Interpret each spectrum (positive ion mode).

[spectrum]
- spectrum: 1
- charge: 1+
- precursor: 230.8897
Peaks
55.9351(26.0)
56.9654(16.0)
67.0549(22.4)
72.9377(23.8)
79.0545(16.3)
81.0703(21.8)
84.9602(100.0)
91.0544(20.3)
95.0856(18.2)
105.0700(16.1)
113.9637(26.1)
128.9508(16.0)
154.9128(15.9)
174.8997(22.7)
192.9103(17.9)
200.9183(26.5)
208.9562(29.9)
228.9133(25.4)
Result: Likely inorganic or metal-containing ion. Estimated probability 0.80. Elutes at 0.3 min.

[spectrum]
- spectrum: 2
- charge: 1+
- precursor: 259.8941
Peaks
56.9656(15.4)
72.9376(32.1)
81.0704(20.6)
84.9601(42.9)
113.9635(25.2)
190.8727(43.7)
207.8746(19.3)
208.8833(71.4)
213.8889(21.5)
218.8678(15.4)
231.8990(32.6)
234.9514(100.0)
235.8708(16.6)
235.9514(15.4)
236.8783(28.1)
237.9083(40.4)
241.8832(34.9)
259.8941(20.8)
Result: Likely inorganic or metal-containing ion. Estimated probability 0.80. Elutes at 0.3 min.

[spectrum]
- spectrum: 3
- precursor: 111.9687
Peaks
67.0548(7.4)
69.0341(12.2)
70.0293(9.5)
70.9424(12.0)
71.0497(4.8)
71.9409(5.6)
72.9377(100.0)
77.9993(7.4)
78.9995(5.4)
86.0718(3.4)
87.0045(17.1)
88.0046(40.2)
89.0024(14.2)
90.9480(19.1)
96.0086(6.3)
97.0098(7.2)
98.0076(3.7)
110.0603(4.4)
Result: No formula scored well. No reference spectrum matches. Elutes at 0.3 min.

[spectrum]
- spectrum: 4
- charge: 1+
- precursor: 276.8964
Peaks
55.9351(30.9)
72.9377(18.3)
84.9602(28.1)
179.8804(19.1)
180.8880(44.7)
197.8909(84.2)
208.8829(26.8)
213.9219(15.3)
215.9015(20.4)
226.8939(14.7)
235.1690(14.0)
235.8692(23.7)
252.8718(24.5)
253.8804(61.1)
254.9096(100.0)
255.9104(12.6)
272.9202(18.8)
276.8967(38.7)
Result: Likely inorganic or metal-containing ion. Estimated probability 0.80. Elutes at 0.4 min.

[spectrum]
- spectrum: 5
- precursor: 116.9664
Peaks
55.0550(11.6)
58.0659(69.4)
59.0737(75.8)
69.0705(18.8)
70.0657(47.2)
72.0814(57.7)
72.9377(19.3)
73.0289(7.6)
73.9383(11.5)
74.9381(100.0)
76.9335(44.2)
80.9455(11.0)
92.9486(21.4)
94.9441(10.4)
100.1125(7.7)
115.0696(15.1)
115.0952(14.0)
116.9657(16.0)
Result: Neutral losses: 2 H2O to 80.9455. No formula scored well. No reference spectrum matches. Elutes at 0.4 min.

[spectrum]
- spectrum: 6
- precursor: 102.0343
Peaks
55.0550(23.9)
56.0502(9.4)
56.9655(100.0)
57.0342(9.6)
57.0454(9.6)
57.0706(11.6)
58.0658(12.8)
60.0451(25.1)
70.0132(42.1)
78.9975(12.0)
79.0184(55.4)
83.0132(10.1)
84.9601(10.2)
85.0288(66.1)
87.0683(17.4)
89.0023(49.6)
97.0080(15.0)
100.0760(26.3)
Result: No formula scored well. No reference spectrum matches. Elutes at 0.4 min.

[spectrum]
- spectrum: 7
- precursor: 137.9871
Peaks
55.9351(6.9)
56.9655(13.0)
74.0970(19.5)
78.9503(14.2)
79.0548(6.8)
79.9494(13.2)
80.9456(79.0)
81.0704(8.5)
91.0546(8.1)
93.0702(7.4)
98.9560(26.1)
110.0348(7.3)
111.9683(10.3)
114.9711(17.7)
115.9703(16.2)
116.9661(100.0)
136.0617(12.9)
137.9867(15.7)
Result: Likely inorganic or metal-containing ion. This scan alone may not settle the call. Estimated probability 0.78. Elutes at 0.5 min.

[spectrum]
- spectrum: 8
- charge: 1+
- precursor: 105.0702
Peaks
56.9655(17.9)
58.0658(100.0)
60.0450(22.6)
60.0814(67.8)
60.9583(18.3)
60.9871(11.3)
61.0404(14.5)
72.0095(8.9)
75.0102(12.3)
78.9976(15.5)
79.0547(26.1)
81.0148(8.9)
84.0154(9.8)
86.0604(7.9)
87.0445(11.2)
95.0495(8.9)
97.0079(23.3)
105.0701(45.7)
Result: The ion is C8H9+. Possibly formed in the source. Elutes at 2.0 min.

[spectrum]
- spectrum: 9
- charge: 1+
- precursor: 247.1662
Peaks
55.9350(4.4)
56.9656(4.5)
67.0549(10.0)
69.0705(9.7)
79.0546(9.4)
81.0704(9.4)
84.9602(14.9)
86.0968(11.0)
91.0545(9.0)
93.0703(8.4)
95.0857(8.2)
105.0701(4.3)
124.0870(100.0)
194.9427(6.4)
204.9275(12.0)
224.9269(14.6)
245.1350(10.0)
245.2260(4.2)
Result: Ion formula probably C12H19N6+. This scan alone may not settle the call. Estimated probability 0.87. Elutes at 2.2 min.
Assigned peaks: 67.0549 = C5H7+ (C7H12N6 lost); 69.0705 = C5H9+ (C7H10N6 lost); 79.0546 = C6H7+ (C6H12N6 lost); 81.0704 = C6H9+ (C6H10N6 lost); 86.0968 = C5H12N+ (C7H7N5 lost); 91.0545 = C7H7+ (C5H12N6 lost); 93.0703 = C7H9+ (C5H10N6 lost); 95.0857 = C7H11+ (C5H8N6 lost); 105.0701 = C8H9+ (C4H10N6 lost); 124.0870 = C6H10N3+ (C6H9N3 lost)

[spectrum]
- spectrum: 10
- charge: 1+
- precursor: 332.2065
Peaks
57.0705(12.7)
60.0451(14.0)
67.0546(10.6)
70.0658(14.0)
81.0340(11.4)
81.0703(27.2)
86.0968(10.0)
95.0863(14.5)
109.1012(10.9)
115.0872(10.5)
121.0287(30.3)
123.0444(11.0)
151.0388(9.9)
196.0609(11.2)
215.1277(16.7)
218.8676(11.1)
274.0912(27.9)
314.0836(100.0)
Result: Ion formula probably C16H30NO6+. This spectrum alone may not be enough to confirm it. Estimated probability 0.64. Elutes at 2.2 min.
Assigned peaks: 57.0705 = C4H9+; 60.0451 = C2H6NO+; 67.0546 = C5H7+; 70.0658 = C4H8N+; 81.0340 = C5H5O+; 81.0703 = C6H9+; 86.0968 = C5H12N+; 95.0863 = C7H11+; 109.1012 = C8H13+; 121.0287 = C7H5O2+; 123.0444 = C7H7O2+; 151.0388 = C8H7O3+ (C8H23NO3 lost); 215.1277 = C11H19O4+ (C5H11NO2 lost)

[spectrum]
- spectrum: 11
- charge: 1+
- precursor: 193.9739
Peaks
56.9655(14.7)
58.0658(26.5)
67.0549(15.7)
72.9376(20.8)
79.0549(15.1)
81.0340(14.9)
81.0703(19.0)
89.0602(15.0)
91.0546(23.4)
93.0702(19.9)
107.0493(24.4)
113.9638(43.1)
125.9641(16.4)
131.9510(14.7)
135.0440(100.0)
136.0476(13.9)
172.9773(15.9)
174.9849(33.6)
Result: No formula scored well. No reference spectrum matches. Elutes at 2.2 min.

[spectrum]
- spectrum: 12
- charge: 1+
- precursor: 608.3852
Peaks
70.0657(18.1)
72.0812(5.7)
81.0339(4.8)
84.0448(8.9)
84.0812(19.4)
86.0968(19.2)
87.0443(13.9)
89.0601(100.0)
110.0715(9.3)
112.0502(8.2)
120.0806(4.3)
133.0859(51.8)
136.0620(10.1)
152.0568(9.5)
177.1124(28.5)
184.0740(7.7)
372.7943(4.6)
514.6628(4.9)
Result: [M+NH4]+ of C26H54O14, probably HO-PEG13-OH, OCCOCCOCCOCCOCCOCCOCCOCCOCCOCCOCCOCCOCCO. Likely class: Organooxygen compounds. Estimated probability 0.83. Elutes at 2.3 min.
Candidates for C26H54O14 [M+NH4]+, with the chance of each: 0.83 HO-PEG13-OH, OCCOCCOCCOCCOCCOCCOCCOCCOCCOCCOCCOCCOCCO; 0.17 none of these
Assigned peaks: 81.0339 = C5H5O+; 87.0443 = C4H7O2+; 89.0601 = C4H9O2+; 133.0859 = C6H13O3+; 177.1124 = C8H17O4+

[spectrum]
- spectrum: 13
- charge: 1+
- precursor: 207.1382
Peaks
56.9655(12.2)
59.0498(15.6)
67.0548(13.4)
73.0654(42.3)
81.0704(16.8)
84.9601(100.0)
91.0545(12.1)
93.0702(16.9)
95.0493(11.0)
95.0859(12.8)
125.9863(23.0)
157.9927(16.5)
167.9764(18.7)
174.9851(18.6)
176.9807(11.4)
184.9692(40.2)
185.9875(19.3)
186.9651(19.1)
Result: Ion formula probably C13H19O2+. Much of the strong signal is not assigned to this ion. Elutes at 2.3 min.

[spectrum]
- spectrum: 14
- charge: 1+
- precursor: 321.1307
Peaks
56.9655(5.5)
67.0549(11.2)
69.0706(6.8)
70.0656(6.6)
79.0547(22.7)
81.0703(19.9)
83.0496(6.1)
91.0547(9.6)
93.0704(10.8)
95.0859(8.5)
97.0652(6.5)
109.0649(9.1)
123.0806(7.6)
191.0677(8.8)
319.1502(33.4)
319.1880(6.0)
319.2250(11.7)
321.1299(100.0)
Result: Fragments with one fitting formula: 97.0652 C6H9O+, 95.0859 C7H11+, 93.0704 C7H9+, 91.0547 C7H7+, 83.0496 C5H7O+, 81.0703 C6H9+, 79.0547 C6H7+, 70.0656 C4H8N+, 69.0706 C5H9+, 67.0549 C5H7+. Often a marker: 91.0547 (benzyl or tropylium), 70.0656 (proline immonium); isomers are possible. No formula scored well. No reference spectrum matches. Elutes at 2.3 min.

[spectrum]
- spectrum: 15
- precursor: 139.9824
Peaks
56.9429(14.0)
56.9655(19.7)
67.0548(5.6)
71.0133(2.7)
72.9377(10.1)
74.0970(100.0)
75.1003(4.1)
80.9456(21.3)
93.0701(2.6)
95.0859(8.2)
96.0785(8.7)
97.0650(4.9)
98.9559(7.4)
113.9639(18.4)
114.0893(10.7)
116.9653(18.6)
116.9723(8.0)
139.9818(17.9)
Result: Likely inorganic or metal-containing ion. Estimated probability 0.80. Elutes at 2.3 min.

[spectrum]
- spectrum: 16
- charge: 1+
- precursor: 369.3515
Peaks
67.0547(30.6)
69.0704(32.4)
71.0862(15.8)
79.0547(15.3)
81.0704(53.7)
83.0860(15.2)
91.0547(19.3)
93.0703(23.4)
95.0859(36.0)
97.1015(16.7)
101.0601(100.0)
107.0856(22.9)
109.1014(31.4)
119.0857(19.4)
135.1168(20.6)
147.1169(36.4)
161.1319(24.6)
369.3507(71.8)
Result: The ion is C27H45+. Likely class: Steroids and steroid derivatives. Estimated probability 1.00. Elutes at 2.6 min.
Candidates, with the chance of each: 0.18 Cholestan-3-One, CC(C)CCCC(C)C1CCC2C3CCC4CC(=O)CCC4(C)C3CCC12C as [M+H-H2O]+; 0.07 5-beta-cholestan-3-beta,6-beta-diol, CC(C)CCCC(C)C1CCC2C3CC(O)C4CC(O)CCC4(C)C3CCC12C as [M+H-2H2O]+; 0.06 5beta-cholestane-3alpha,7alpha-diol, CC(C)CCCC(C)C1CCC2C3C(O)CC4CC(O)CCC4(C)C3CCC12C as [M+H-2H2O]+; 0.06 5alpha-Hydroxycholesterol, CC(C)CCCC(C)C1CCC2C3CCC4(O)CC(O)CCC4(C)C3CCC12C as [M+H-2H2O]+; 0.05 CC(C)CCCC(C)C1CCC2C3CCC4CC(O)CC(O)C4(C)C3CCC12C as [M+H-2H2O]+; 0.58 none of these
Assigned peaks: 67.0547 = C5H7+; 69.0704 = C5H9+; 71.0862 = C5H11+; 79.0547 = C6H7+; 81.0704 = C6H9+; 83.0860 = C6H11+; 91.0547 = C7H7+; 93.0703 = C7H9+; 95.0859 = C7H11+; 97.1015 = C7H13+; 107.0856 = C8H11+; 109.1014 = C8H13+; 119.0857 = C9H11+; 135.1168 = C10H15+; 147.1169 = C11H15+; 161.1319 = C12H17+; 369.3507 = precursor

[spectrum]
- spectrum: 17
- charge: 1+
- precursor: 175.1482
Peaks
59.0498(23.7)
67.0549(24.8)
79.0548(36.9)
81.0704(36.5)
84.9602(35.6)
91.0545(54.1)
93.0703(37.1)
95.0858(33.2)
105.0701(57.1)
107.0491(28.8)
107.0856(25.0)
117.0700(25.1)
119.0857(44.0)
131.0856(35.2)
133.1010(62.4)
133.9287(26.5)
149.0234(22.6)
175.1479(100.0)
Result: Neutral losses: C3H6 to 133.1010, C4H8 to 119.0857, C5H8 to 107.0856. Fragments with one fitting formula: 133.1010 C10H13+, 131.0856 C10H11+, 119.0857 C9H11+, 117.0700 C9H9+, 107.0856 C8H11+, 105.0701 C8H9+, 95.0858 C7H11+, 93.0703 C7H9+, 91.0545 C7H7+, 81.0704 C6H9+, 79.0548 C6H7+, 67.0549 C5H7+. Often a marker: 91.0545 (benzyl or tropylium); isomers are possible. No formula scored well. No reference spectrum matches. Elutes at 2.6 min.

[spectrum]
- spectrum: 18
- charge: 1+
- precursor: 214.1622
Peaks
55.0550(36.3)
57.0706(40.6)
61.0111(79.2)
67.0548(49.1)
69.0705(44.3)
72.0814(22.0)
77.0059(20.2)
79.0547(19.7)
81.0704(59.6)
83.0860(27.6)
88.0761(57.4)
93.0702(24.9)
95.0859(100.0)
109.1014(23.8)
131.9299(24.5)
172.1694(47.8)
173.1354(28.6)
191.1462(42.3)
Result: Ion formula probably C12H24NS+. Estimated probability 0.81. Elutes at 2.7 min.
Assigned peaks: 55.0550 = C4H7+ (C8H17NS lost); 57.0706 = C4H9+ (C8H15NS lost); 61.0111 = C2H5S+ (C10H19N lost); 67.0548 = C5H7+ (C7H17NS lost); 69.0705 = C5H9+ (C7H15NS lost); 72.0814 = C4H10N+ (C8H14S lost); 79.0547 = C6H7+ (C6H17NS lost); 81.0704 = C6H9+ (C6H15NS lost); 83.0860 = C6H11+ (C6H13NS lost); 93.0702 = C7H9+ (C5H15NS lost); 95.0859 = C7H11+ (C5H13NS lost); 109.1014 = C8H13+ (C4H11NS lost); 173.1354 = C10H21S+ (C2H3N lost)

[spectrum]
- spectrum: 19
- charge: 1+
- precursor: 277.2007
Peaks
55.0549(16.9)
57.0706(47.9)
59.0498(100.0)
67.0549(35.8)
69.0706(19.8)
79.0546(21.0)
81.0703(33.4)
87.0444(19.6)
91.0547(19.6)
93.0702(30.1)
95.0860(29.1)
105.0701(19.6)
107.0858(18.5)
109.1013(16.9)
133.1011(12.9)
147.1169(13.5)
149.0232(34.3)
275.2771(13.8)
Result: Ion C14H29O5+, likely [M+H]+ of C14H28O5; structure open. Estimated probability 0.79. Elutes at 2.8 min.
Assigned peaks: 55.0549 = C4H7+; 57.0706 = C4H9+; 59.0498 = C3H7O+; 67.0549 = C5H7+; 69.0706 = C5H9+; 79.0546 = C6H7+ (C8H22O5 lost); 81.0703 = C6H9+ (C8H20O5 lost); 87.0444 = C4H7O2+ (C10H22O3 lost); 91.0547 = C7H7+ (C7H22O5 lost); 93.0702 = C7H9+ (C7H20O5 lost); 95.0860 = C7H11+ (C7H18O5 lost); 105.0701 = C8H9+ (C6H20O5 lost); 107.0858 = C8H11+ (C6H18O5 lost); 109.1013 = C8H13+ (C6H16O5 lost); 133.1011 = C10H13+ (C4H16O5 lost); 147.1169 = C11H15+ (C3H14O5 lost)

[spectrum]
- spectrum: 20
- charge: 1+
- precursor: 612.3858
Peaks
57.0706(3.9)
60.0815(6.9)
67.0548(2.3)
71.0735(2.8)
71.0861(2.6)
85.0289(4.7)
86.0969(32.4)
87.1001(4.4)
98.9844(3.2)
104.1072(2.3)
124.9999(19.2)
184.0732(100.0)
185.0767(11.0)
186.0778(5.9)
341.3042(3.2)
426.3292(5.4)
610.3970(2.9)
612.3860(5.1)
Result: Ion C29H59NO10P+, likely [M+H]+ of C29H58NO10P; structure open. Likely class: Glycerophospholipids. Estimated probability 0.74. Elutes at 3.0 min.
Assigned peaks: 60.0815 = C3H10N+; 85.0289 = C4H5O2+; 86.0969 = C5H12N+; 124.9999 = C2H6O4P+; 184.0732 = C5H15NO4P+; 612.3860 = precursor

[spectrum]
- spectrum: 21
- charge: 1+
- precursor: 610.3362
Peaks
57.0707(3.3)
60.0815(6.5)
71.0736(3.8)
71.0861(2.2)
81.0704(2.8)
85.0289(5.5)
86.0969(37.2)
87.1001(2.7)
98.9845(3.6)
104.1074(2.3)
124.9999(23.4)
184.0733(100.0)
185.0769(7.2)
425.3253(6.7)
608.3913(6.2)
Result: Tentatively the lipid PS 22:1;O (C28H52NO11P, [M+H]+). Estimated probability 0.70. Elutes at 3.0 min.
Assigned peaks: 60.0815 = C3H10N+; 85.0289 = C4H5O2+; 86.0969 = C5H12N+; 124.9999 = C2H6O4P+; 184.0733 = C5H15NO4P+; 425.3253 = C25H45O5+ (C3H8NO6P lost)

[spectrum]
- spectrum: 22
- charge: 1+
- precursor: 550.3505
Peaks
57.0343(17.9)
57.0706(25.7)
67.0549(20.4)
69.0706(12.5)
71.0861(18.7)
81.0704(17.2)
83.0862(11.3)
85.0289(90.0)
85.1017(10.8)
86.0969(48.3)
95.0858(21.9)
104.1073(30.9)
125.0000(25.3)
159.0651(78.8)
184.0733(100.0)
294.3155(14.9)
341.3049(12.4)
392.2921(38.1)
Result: Ion formula probably C27H53NO8P+. Likely class: Glycerophospholipids. Estimated probability 0.69. Elutes at 3.1 min.
Assigned peaks: 57.0343 = C3H5O+; 57.0706 = C4H9+; 67.0549 = C5H7+; 69.0706 = C5H9+; 71.0861 = C5H11+; 81.0704 = C6H9+; 83.0862 = C6H11+; 85.0289 = C4H5O2+; 85.1017 = C6H13+; 86.0969 = C5H12N+; 95.0858 = C7H11+; 104.1073 = C5H14NO+; 125.0000 = C2H6O4P+; 159.0651 = C7H11O4+; 184.0733 = C5H15NO4P+; 294.3155 = C20H40N+; 341.3049 = C21H41O3+; 392.2921 = C20H43NO4P+ (C7H10O4 lost)

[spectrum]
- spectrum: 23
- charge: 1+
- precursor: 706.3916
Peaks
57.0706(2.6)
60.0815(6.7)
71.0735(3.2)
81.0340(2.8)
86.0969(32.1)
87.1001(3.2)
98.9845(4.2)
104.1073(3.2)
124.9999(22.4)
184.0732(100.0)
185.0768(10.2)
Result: Ion C34H61NO12P+, likely [M+H]+ of C34H60NO12P; structure open. Likely class: Glycerophospholipids. Estimated probability 0.77. Elutes at 3.1 min.
Assigned peaks: 60.0815 = C3H10N+; 86.0969 = C5H12N+; 98.9845 = H4O4P+; 124.9999 = C2H6O4P+; 184.0732 = C5H15NO4P+

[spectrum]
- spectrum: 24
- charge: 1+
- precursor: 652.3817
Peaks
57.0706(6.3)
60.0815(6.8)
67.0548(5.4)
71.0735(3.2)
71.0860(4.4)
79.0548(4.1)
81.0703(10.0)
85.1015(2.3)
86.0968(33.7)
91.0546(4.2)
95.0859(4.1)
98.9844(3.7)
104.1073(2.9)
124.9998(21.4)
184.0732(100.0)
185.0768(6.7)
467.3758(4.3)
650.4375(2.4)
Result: Ion formula probably C31H59NO11P+. Elutes at 3.1 min.
Assigned peaks: 57.0706 = C4H9+; 60.0815 = C3H10N+; 67.0548 = C5H7+; 71.0860 = C5H11+; 79.0548 = C6H7+; 81.0703 = C6H9+; 86.0968 = C5H12N+; 91.0546 = C7H7+; 95.0859 = C7H11+; 124.9998 = C2H6O4P+; 184.0732 = C5H15NO4P+; 467.3758 = C28H51O5+ (C3H8NO6P lost)

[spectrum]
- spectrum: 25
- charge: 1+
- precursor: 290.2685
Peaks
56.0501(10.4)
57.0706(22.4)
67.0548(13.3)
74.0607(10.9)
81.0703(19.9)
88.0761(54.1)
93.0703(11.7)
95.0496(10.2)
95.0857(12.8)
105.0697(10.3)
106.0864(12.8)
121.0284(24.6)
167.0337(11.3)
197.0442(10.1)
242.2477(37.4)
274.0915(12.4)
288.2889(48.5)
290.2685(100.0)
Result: Ion formula probably C16H36NO3+. Estimated probability 0.69. Elutes at 3.2 min.
Candidates for C16H32O3 [M+NH4]+, with the chance of each: 0.26 16-hydroxypalmitic acid, O=C(O)CCCCCCCCCCCCCCCO; 0.05 hydroxyhexadecanoate, CCCCCCCCCCCCCCC(O)C(=O)O; 0.69 none of these
Assigned peaks: 56.0501 = C3H6N+; 57.0706 = C4H9+; 67.0548 = C5H7+; 74.0607 = C3H8NO+; 81.0703 = C6H9+; 88.0761 = C4H10NO+; 93.0703 = C7H9+ (C9H27NO3 lost); 95.0496 = C6H7O+ (C10H29NO2 lost); 95.0857 = C7H11+ (C9H25NO3 lost); 105.0697 = C8H9+ (C8H27NO3 lost); 106.0864 = C4H12NO2+ (C12H24O lost); 242.2477 = C15H32NO+ (CH4O2 lost); 290.2685 = precursor

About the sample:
Mass spectrometer: Q Exactive
Study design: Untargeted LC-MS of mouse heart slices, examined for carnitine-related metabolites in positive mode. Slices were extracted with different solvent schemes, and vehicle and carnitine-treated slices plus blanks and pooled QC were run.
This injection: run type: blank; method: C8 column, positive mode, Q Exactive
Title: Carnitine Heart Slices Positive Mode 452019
